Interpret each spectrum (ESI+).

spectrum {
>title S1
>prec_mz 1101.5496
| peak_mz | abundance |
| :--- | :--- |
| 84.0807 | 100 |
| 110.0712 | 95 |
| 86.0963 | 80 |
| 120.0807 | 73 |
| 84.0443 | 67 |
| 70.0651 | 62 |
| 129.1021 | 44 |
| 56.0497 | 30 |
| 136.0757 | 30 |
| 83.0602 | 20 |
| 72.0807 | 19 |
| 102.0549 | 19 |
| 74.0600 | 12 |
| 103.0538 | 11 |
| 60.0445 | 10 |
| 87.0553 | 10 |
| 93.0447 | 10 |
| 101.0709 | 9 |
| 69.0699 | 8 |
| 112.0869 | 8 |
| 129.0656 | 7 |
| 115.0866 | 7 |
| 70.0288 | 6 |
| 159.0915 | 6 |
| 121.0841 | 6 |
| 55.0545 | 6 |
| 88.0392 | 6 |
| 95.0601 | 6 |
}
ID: Low-mass fragments fit 159.0915 C10H11N2+, 136.0757 C8H10NO+, 129.0656 C5H9N2O2+, 115.0866 C5H11N2O+, 112.0869 C5H10N3+, 110.0712 C5H8N3+, 103.0538 C8H7+, 102.0549 C4H8NO2+, 101.0709 C4H9N2O+, 95.0601 C5H7N2+, 93.0447 C5H5N2+, 88.0392 C3H6NO2+, 87.0553 C3H7N2O+, 86.0963 C5H12N+, 84.0807 C5H10N+, 84.0443 C4H6NO+, 83.0602 C4H7N2+, 74.0600 C3H8NO+, 72.0807 C4H10N+, 70.0651 C4H8N+, 70.0288 C3H4NO+, 69.0699 C5H9+, 60.0445 C2H6NO+, 56.0497 C3H6N+, 55.0545 C4H7+. Retention time: 4.8 min.

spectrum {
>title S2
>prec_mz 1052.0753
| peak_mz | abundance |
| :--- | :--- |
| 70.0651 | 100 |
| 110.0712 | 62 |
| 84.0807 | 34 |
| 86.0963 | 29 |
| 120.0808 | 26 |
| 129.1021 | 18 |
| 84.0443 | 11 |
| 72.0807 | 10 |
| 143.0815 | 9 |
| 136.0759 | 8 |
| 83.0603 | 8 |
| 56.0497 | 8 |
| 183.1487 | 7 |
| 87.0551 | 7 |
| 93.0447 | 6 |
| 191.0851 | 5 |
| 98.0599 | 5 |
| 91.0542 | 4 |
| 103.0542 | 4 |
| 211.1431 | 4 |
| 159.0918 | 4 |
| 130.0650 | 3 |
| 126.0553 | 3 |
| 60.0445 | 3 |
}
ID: Low-mass fragments fit 143.0815 C6H11N2O2+, 136.0759 C8H10NO+, 110.0712 C5H8N3+, 93.0447 C5H5N2+, 87.0551 C3H7N2O+, 86.0963 C5H12N+, 84.0807 C5H10N+, 84.0443 C4H6NO+, 83.0603 C4H7N2+, 72.0807 C4H10N+, 70.0651 C4H8N+, 56.0497 C3H6N+. Retention time: 4.8 min.

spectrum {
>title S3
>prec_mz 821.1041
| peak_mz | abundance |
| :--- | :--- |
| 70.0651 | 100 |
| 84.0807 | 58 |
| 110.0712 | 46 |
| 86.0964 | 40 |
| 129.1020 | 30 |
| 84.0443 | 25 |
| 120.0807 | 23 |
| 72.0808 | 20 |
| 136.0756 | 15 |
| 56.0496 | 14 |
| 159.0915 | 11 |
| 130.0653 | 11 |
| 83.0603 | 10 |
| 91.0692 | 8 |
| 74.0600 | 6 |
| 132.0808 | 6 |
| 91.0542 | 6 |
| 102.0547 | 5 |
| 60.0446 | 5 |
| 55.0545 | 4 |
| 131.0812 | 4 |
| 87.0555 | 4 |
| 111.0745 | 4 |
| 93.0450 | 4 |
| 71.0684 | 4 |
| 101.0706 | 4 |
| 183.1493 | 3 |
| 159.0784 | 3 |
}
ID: Low-mass fragments fit 159.0915 C10H11N2+, 136.0756 C8H10NO+, 132.0808 C9H10N+, 130.0653 C9H8N+, 110.0712 C5H8N3+, 91.0542 C7H7+, 86.0964 C5H12N+, 84.0807 C5H10N+, 84.0443 C4H6NO+, 83.0603 C4H7N2+, 74.0600 C3H8NO+, 72.0808 C4H10N+, 70.0651 C4H8N+, 56.0496 C3H6N+. Retention time: 4.9 min.

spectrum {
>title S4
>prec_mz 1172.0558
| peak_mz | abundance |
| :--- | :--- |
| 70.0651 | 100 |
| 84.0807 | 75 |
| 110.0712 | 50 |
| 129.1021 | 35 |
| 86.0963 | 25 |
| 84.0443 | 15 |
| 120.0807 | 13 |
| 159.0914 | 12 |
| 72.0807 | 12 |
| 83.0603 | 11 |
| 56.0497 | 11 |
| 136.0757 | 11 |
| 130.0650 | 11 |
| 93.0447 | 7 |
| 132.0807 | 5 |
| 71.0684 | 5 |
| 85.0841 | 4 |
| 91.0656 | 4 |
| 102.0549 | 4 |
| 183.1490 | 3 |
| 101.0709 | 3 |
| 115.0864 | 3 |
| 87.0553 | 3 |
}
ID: Low-mass fragments fit 159.0914 C10H11N2+, 136.0757 C8H10NO+, 132.0807 C9H10N+, 130.0650 C9H8N+, 110.0712 C5H8N3+, 93.0447 C5H5N2+, 86.0963 C5H12N+, 84.0807 C5H10N+, 84.0443 C4H6NO+, 83.0603 C4H7N2+, 72.0807 C4H10N+, 70.0651 C4H8N+, 56.0497 C3H6N+. Retention time: 4.9 min.

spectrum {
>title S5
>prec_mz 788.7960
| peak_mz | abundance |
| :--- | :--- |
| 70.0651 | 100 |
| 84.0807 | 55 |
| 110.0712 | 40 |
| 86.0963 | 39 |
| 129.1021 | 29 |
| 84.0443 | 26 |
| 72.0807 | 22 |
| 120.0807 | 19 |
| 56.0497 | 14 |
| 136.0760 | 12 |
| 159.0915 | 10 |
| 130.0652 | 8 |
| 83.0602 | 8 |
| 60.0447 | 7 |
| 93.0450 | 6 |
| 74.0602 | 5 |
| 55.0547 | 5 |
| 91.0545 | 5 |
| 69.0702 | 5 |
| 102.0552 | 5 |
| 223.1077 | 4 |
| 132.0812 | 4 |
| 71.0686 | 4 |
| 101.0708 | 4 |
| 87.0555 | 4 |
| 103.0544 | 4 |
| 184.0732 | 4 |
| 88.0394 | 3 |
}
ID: Low-mass fragments fit 159.0915 C10H11N2+, 136.0760 C8H10NO+, 130.0652 C9H8N+, 110.0712 C5H8N3+, 93.0450 C5H5N2+, 91.0545 C7H7+, 86.0963 C5H12N+, 84.0807 C5H10N+, 84.0443 C4H6NO+, 83.0602 C4H7N2+, 74.0602 C3H8NO+, 72.0807 C4H10N+, 70.0651 C4H8N+, 60.0447 C2H6NO+, 56.0497 C3H6N+, 55.0547 C4H7+. Retention time: 4.9 min.

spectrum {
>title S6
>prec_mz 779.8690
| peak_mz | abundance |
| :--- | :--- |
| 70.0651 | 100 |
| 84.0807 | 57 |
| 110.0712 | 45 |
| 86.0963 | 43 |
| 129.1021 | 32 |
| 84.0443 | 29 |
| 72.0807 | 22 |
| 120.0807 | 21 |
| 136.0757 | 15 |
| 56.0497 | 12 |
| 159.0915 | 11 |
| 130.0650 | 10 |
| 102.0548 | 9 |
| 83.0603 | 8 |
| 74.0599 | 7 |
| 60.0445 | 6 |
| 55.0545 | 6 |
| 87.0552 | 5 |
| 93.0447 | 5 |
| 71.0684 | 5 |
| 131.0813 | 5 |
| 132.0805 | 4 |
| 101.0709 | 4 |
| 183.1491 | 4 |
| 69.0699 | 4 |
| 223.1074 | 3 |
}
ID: Low-mass fragments fit 159.0915 C10H11N2+, 136.0757 C8H10NO+, 130.0650 C9H8N+, 110.0712 C5H8N3+, 102.0548 C4H8NO2+, 93.0447 C5H5N2+, 87.0552 C3H7N2O+, 86.0963 C5H12N+, 84.0807 C5H10N+, 84.0443 C4H6NO+, 83.0603 C4H7N2+, 74.0599 C3H8NO+, 72.0807 C4H10N+, 70.0651 C4H8N+, 60.0445 C2H6NO+, 56.0497 C3H6N+, 55.0545 C4H7+. Retention time: 4.9 min.

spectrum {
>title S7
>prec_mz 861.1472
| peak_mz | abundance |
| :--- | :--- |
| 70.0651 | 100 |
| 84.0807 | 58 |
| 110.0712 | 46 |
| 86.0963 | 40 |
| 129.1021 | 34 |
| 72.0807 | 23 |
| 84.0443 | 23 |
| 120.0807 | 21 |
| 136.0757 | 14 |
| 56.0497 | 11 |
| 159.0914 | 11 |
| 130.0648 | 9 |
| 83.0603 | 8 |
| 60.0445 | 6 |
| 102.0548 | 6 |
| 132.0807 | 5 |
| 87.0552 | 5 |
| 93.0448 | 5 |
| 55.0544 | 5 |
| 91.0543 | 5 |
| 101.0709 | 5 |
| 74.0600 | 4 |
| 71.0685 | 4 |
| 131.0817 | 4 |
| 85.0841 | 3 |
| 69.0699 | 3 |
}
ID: Low-mass fragments fit 159.0914 C10H11N2+, 136.0757 C8H10NO+, 132.0807 C9H10N+, 130.0648 C9H8N+, 110.0712 C5H8N3+, 102.0548 C4H8NO2+, 87.0552 C3H7N2O+, 86.0963 C5H12N+, 84.0807 C5H10N+, 84.0443 C4H6NO+, 83.0603 C4H7N2+, 72.0807 C4H10N+, 70.0651 C4H8N+, 60.0445 C2H6NO+, 56.0497 C3H6N+. Retention time: 4.9 min.

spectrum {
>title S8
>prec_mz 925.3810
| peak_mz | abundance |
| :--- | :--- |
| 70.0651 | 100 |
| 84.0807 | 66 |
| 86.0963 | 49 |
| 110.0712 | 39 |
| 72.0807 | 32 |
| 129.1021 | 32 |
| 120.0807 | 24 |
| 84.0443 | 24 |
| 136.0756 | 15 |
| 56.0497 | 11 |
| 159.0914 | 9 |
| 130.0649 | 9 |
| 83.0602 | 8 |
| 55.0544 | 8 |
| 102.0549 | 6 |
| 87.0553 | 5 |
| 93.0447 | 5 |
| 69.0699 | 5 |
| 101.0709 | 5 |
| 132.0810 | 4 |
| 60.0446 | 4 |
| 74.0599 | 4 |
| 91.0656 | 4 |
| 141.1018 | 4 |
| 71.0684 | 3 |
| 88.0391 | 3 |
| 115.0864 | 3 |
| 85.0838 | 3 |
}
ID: Low-mass fragments fit 159.0914 C10H11N2+, 136.0756 C8H10NO+, 130.0649 C9H8N+, 110.0712 C5H8N3+, 102.0549 C4H8NO2+, 87.0553 C3H7N2O+, 86.0963 C5H12N+, 84.0807 C5H10N+, 84.0443 C4H6NO+, 83.0602 C4H7N2+, 72.0807 C4H10N+, 70.0651 C4H8N+, 56.0497 C3H6N+, 55.0544 C4H7+. Retention time: 4.9 min.

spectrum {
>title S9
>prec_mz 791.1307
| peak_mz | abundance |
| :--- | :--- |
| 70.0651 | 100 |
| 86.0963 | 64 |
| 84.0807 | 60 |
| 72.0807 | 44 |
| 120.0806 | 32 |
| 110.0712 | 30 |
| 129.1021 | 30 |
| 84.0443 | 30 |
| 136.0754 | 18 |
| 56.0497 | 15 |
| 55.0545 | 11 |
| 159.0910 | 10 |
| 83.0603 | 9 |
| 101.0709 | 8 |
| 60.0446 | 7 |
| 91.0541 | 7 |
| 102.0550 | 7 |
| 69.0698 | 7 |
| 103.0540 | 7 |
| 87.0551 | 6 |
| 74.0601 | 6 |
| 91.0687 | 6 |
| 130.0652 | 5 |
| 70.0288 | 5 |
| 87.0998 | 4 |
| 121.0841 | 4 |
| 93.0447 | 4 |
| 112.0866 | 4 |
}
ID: Low-mass fragments fit 159.0910 C10H11N2+, 136.0754 C8H10NO+, 110.0712 C5H8N3+, 103.0540 C8H7+, 102.0550 C4H8NO2+, 101.0709 C4H9N2O+, 91.0541 C7H7+, 87.0551 C3H7N2O+, 86.0963 C5H12N+, 84.0807 C5H10N+, 84.0443 C4H6NO+, 83.0603 C4H7N2+, 74.0601 C3H8NO+, 72.0807 C4H10N+, 70.0651 C4H8N+, 69.0698 C5H9+, 60.0446 C2H6NO+, 56.0497 C3H6N+, 55.0545 C4H7+. Retention time: 4.9 min.

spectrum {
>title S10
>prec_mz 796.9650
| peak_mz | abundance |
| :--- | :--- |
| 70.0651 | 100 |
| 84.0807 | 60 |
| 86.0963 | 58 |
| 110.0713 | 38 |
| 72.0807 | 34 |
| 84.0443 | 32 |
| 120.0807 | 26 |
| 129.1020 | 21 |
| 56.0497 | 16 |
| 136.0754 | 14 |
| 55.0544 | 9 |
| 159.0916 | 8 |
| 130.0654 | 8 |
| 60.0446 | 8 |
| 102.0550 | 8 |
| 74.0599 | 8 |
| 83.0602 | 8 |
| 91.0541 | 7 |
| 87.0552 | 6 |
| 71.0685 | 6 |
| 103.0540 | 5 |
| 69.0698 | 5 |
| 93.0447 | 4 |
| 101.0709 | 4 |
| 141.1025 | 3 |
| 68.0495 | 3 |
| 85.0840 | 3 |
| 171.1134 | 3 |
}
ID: Low-mass fragments fit 159.0916 C10H11N2+, 136.0754 C8H10NO+, 130.0654 C9H8N+, 110.0713 C5H8N3+, 102.0550 C4H8NO2+, 91.0541 C7H7+, 87.0552 C3H7N2O+, 86.0963 C5H12N+, 84.0807 C5H10N+, 84.0443 C4H6NO+, 83.0602 C4H7N2+, 74.0599 C3H8NO+, 72.0807 C4H10N+, 70.0651 C4H8N+, 60.0446 C2H6NO+, 56.0497 C3H6N+, 55.0544 C4H7+. Retention time: 4.9 min.

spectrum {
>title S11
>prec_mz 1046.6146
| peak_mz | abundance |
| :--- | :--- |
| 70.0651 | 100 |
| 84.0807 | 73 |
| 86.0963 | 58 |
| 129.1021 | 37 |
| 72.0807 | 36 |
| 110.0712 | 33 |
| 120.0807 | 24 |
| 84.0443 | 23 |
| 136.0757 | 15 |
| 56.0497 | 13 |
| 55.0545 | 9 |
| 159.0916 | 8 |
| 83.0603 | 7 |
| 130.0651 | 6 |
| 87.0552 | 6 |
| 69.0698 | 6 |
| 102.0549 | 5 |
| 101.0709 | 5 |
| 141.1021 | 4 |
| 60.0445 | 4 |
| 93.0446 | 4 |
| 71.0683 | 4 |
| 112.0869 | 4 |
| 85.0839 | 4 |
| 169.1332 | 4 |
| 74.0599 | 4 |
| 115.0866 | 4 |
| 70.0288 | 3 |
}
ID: Low-mass fragments fit 159.0916 C10H11N2+, 136.0757 C8H10NO+, 130.0651 C9H8N+, 110.0712 C5H8N3+, 102.0549 C4H8NO2+, 101.0709 C4H9N2O+, 87.0552 C3H7N2O+, 86.0963 C5H12N+, 84.0807 C5H10N+, 84.0443 C4H6NO+, 83.0603 C4H7N2+, 72.0807 C4H10N+, 70.0651 C4H8N+, 69.0698 C5H9+, 56.0497 C3H6N+, 55.0545 C4H7+. Retention time: 4.9 min.

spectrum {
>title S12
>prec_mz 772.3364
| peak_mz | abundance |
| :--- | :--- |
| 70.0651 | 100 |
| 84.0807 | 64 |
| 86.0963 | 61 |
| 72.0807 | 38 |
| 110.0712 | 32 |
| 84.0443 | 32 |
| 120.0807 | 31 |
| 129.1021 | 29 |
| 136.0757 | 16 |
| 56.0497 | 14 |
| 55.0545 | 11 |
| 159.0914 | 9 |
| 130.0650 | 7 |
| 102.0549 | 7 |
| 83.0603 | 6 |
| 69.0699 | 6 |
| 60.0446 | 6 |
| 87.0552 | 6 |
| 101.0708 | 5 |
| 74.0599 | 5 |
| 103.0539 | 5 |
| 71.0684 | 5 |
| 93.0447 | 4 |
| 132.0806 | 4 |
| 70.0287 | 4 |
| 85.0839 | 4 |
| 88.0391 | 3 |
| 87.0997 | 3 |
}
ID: Low-mass fragments fit 159.0914 C10H11N2+, 136.0757 C8H10NO+, 130.0650 C9H8N+, 110.0712 C5H8N3+, 102.0549 C4H8NO2+, 101.0708 C4H9N2O+, 87.0552 C3H7N2O+, 86.0963 C5H12N+, 84.0807 C5H10N+, 84.0443 C4H6NO+, 83.0603 C4H7N2+, 74.0599 C3H8NO+, 72.0807 C4H10N+, 70.0651 C4H8N+, 69.0699 C5H9+, 60.0446 C2H6NO+, 56.0497 C3H6N+, 55.0545 C4H7+. Retention time: 4.9 min.

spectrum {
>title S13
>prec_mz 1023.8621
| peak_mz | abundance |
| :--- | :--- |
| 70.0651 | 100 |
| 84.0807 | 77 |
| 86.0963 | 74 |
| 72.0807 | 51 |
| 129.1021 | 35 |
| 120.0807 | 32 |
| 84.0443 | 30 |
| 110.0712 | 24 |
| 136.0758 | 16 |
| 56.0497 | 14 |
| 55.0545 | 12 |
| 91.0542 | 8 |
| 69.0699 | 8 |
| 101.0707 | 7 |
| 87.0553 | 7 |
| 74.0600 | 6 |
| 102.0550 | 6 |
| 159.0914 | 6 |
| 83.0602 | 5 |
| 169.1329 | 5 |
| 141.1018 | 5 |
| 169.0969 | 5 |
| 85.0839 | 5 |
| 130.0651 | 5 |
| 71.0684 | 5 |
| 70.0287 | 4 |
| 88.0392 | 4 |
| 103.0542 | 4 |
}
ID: Low-mass fragments fit 159.0914 C10H11N2+, 136.0758 C8H10NO+, 110.0712 C5H8N3+, 102.0550 C4H8NO2+, 101.0707 C4H9N2O+, 91.0542 C7H7+, 87.0553 C3H7N2O+, 86.0963 C5H12N+, 84.0807 C5H10N+, 84.0443 C4H6NO+, 83.0602 C4H7N2+, 74.0600 C3H8NO+, 72.0807 C4H10N+, 70.0651 C4H8N+, 69.0699 C5H9+, 56.0497 C3H6N+, 55.0545 C4H7+. Retention time: 4.9 min.

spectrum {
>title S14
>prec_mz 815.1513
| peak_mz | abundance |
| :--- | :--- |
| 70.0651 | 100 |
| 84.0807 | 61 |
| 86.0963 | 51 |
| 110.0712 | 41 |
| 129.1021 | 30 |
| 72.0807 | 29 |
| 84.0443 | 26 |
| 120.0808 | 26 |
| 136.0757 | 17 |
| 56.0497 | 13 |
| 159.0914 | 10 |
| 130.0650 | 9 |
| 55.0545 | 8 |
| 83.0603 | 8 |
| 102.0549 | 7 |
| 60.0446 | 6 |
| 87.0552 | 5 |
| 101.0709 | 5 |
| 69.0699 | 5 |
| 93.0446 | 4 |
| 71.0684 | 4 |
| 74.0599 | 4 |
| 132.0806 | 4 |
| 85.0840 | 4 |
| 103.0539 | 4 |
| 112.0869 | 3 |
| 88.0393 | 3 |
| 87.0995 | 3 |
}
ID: Low-mass fragments fit 159.0914 C10H11N2+, 136.0757 C8H10NO+, 130.0650 C9H8N+, 110.0712 C5H8N3+, 102.0549 C4H8NO2+, 87.0552 C3H7N2O+, 86.0963 C5H12N+, 84.0807 C5H10N+, 84.0443 C4H6NO+, 83.0603 C4H7N2+, 72.0807 C4H10N+, 70.0651 C4H8N+, 60.0446 C2H6NO+, 56.0497 C3H6N+, 55.0545 C4H7+. Retention time: 4.9 min.

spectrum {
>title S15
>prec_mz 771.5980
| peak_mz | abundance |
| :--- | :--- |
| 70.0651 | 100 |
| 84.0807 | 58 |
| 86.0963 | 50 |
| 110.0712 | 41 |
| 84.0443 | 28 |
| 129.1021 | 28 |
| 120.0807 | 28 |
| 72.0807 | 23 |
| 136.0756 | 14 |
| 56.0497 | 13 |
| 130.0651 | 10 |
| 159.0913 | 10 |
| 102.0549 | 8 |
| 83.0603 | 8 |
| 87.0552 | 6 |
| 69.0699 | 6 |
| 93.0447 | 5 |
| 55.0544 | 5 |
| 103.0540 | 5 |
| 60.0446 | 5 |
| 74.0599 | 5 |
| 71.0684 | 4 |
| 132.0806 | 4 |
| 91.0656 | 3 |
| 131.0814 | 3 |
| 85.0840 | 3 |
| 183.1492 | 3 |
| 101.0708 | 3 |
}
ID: Low-mass fragments fit 159.0913 C10H11N2+, 136.0756 C8H10NO+, 130.0651 C9H8N+, 110.0712 C5H8N3+, 103.0540 C8H7+, 102.0549 C4H8NO2+, 93.0447 C5H5N2+, 87.0552 C3H7N2O+, 86.0963 C5H12N+, 84.0807 C5H10N+, 84.0443 C4H6NO+, 83.0603 C4H7N2+, 72.0807 C4H10N+, 70.0651 C4H8N+, 69.0699 C5H9+, 56.0497 C3H6N+, 55.0544 C4H7+. Retention time: 5.0 min.

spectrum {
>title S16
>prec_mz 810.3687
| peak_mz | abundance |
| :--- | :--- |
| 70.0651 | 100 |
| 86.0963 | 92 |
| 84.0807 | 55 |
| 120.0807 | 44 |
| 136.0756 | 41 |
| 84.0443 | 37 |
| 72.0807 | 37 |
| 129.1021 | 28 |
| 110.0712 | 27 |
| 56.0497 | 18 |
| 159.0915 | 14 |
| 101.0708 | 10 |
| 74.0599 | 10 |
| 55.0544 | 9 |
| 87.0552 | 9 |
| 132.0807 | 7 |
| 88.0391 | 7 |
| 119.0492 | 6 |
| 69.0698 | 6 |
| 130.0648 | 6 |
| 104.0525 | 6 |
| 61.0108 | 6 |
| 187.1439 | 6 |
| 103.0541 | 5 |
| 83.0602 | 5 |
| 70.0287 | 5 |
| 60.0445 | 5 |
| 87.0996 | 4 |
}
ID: Low-mass fragments fit 159.0915 C10H11N2+, 136.0756 C8H10NO+, 132.0807 C9H10N+, 130.0648 C9H8N+, 110.0712 C5H8N3+, 103.0541 C8H7+, 101.0708 C4H9N2O+, 88.0391 C3H6NO2+, 87.0552 C3H7N2O+, 86.0963 C5H12N+, 84.0807 C5H10N+, 84.0443 C4H6NO+, 83.0602 C4H7N2+, 74.0599 C3H8NO+, 72.0807 C4H10N+, 70.0651 C4H8N+, 69.0698 C5H9+, 56.0497 C3H6N+, 55.0544 C4H7+. Retention time: 5.0 min.

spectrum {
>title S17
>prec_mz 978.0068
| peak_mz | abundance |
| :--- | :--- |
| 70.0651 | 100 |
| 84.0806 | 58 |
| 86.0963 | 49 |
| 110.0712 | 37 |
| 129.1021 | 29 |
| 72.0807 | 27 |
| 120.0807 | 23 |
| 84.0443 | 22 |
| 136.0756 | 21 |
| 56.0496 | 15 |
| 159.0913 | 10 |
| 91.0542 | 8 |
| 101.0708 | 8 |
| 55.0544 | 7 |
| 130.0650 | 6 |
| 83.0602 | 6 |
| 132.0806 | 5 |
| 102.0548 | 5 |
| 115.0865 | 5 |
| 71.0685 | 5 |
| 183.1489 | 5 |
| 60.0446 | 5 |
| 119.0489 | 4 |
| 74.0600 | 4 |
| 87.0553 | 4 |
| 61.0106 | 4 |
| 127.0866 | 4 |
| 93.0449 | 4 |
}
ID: Low-mass fragments fit 159.0913 C10H11N2+, 136.0756 C8H10NO+, 132.0806 C9H10N+, 130.0650 C9H8N+, 115.0865 C5H11N2O+, 110.0712 C5H8N3+, 102.0548 C4H8NO2+, 101.0708 C4H9N2O+, 91.0542 C7H7+, 86.0963 C5H12N+, 84.0806 C5H10N+, 84.0443 C4H6NO+, 83.0602 C4H7N2+, 72.0807 C4H10N+, 70.0651 C4H8N+, 56.0496 C3H6N+, 55.0544 C4H7+. Retention time: 5.0 min.

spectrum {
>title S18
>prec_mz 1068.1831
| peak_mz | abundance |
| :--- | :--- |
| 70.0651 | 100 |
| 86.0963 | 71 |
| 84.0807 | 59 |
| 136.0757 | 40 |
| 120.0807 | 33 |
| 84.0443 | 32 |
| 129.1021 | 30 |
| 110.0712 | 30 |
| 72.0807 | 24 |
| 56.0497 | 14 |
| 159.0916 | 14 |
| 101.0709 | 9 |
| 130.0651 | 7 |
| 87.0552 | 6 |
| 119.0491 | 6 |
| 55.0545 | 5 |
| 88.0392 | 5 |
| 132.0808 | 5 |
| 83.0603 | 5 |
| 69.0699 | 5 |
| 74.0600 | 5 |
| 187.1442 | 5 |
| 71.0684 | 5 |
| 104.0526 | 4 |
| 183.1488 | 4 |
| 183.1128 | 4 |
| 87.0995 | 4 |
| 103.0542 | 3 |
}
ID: Low-mass fragments fit 159.0916 C10H11N2+, 136.0757 C8H10NO+, 132.0808 C9H10N+, 130.0651 C9H8N+, 110.0712 C5H8N3+, 101.0709 C4H9N2O+, 88.0392 C3H6NO2+, 87.0552 C3H7N2O+, 86.0963 C5H12N+, 84.0807 C5H10N+, 84.0443 C4H6NO+, 83.0603 C4H7N2+, 72.0807 C4H10N+, 70.0651 C4H8N+, 69.0699 C5H9+, 56.0497 C3H6N+, 55.0545 C4H7+. Retention time: 5.1 min.

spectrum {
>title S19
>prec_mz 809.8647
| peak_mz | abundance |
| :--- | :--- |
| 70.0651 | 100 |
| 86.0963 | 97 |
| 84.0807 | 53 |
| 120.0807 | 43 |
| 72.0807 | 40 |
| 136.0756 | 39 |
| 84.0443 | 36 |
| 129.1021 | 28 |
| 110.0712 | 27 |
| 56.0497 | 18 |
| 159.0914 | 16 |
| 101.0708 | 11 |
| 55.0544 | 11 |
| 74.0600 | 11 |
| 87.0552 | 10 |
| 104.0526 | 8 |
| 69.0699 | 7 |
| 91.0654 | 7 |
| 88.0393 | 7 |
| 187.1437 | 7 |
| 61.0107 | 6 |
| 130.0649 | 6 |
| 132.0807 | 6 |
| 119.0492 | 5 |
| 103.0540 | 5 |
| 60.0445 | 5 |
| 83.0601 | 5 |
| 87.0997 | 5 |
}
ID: Low-mass fragments fit 159.0914 C10H11N2+, 136.0756 C8H10NO+, 132.0807 C9H10N+, 130.0649 C9H8N+, 110.0712 C5H8N3+, 101.0708 C4H9N2O+, 88.0393 C3H6NO2+, 87.0552 C3H7N2O+, 86.0963 C5H12N+, 84.0807 C5H10N+, 84.0443 C4H6NO+, 74.0600 C3H8NO+, 72.0807 C4H10N+, 70.0651 C4H8N+, 69.0699 C5H9+, 56.0497 C3H6N+, 55.0544 C4H7+. Retention time: 5.1 min.

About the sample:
Species: Mus musculus
Acquired on: Q Exactive
Preparation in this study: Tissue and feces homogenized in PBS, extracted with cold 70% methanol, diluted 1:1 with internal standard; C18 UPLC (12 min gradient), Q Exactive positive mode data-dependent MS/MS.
Extract: 70% methanol
Material: liver
Genotype: Baat knockout
Title: BAAT knockout mouse metabolome
MassIVE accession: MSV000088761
